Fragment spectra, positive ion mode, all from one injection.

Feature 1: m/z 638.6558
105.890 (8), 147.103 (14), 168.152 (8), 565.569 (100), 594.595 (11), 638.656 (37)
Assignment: Likely inorganic or metal-containing ion. tR 21.9 min.

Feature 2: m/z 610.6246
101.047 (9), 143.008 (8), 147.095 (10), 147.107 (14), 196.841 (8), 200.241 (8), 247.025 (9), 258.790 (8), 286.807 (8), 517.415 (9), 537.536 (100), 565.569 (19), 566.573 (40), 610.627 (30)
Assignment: Likely inorganic or metal-containing ion. tR 21.9 min.

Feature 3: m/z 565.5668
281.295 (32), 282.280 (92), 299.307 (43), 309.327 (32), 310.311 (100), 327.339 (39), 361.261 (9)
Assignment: Ion formula C36H73N2O2+; adduct and structure open. tR 21.9 min.

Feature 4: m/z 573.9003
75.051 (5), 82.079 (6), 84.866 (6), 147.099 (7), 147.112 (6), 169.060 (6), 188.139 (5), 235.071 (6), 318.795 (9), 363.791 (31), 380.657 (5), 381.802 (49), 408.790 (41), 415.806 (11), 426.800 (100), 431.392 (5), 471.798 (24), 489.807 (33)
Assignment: Likely inorganic or metal-containing ion. tR 21.9 min.

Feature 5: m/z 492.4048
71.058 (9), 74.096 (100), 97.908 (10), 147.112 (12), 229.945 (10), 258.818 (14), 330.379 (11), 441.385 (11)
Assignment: By mass alone: 147.112 C6H15N2O2+, 74.096 C4H12N+. Candidate ion formulas, none certain: C30H54NO4+, score 0.34. tR 22.0 min.

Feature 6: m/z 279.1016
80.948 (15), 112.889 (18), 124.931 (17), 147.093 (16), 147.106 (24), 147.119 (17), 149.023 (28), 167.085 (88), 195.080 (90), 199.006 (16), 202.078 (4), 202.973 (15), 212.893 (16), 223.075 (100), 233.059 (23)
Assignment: Precursor loses C2H6O to 233.059. Candidate ion formulas, none certain: C18H15O3+, score 0.95. If C18H15O3+: fragments: 233.059 C16H9O2+, 223.075 C15H11O2+, 195.080 C14H11O+, 167.085 C13H11+, 149.023 C8H5O3+. tR 22.0 min.

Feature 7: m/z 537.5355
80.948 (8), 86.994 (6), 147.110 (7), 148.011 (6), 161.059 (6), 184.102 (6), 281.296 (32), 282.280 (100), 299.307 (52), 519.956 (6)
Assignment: Best ion formula, uncertain: C34H69N2O2+. This spectrum alone may not be enough to confirm it. tR 22.0 min.

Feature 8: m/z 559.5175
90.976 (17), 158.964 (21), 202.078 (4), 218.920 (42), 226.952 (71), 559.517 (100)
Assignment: Likely inorganic or metal-containing ion. tR 22.1 min.

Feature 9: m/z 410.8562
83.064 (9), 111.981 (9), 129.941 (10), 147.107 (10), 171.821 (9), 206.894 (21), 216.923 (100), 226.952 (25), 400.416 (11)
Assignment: Likely inorganic or metal-containing ion. tR 22.1 min.

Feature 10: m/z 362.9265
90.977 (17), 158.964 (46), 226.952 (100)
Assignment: Likely inorganic or metal-containing ion. tR 22.2 min.

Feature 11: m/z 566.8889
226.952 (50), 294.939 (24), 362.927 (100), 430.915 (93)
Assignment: Likely inorganic or metal-containing ion. tR 22.2 min.

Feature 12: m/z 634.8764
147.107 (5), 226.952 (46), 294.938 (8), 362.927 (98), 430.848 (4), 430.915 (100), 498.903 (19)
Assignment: Likely inorganic or metal-containing ion. tR 22.2 min.

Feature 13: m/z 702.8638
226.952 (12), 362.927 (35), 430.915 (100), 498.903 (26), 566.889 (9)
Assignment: Reads as salt cluster ion (C10H10O20Na11+). tR 22.2 min.

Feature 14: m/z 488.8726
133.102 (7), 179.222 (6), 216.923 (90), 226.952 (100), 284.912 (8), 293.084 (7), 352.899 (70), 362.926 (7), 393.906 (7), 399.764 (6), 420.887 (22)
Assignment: Likely inorganic or metal-containing ion. tR 22.2 min.

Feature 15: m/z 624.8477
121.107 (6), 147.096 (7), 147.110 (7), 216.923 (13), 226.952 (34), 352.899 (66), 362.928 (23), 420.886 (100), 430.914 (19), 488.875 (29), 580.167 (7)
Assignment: Likely inorganic or metal-containing ion. tR 22.2 min.

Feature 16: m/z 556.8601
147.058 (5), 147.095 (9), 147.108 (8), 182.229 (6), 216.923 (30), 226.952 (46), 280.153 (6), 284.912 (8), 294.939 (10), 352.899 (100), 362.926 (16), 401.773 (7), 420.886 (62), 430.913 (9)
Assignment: Likely inorganic or metal-containing ion. tR 22.2 min.

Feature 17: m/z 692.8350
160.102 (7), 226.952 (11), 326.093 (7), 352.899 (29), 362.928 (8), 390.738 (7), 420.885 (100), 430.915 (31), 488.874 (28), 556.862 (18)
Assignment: Likely inorganic or metal-containing ion. tR 22.2 min.

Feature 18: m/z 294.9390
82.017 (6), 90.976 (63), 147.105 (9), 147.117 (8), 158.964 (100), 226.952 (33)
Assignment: Likely inorganic or metal-containing ion. tR 22.2 min.

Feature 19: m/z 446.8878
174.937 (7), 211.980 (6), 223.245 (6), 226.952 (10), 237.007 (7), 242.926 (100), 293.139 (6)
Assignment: Likely inorganic or metal-containing ion. tR 22.2 min.

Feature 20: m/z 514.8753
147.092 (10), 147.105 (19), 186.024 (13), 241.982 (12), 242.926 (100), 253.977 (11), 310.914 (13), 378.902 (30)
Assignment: Likely inorganic or metal-containing ion. tR 22.2 min.

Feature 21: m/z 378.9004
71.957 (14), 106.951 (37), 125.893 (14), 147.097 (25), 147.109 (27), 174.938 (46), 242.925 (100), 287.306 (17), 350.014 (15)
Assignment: Likely inorganic or metal-containing ion. tR 22.2 min.

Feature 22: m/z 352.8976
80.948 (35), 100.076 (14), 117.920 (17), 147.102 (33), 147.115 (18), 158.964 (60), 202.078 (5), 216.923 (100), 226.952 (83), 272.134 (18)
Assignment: Likely inorganic or metal-containing ion. tR 22.2 min.

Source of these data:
MS platform: Orbitrap ID-X
Method: reverse phase, positive mode, MS/MS without DDA, Orbitrap ID-X
Run type: pooled QC
Title: Komagataella phaffii lipids RP IDX
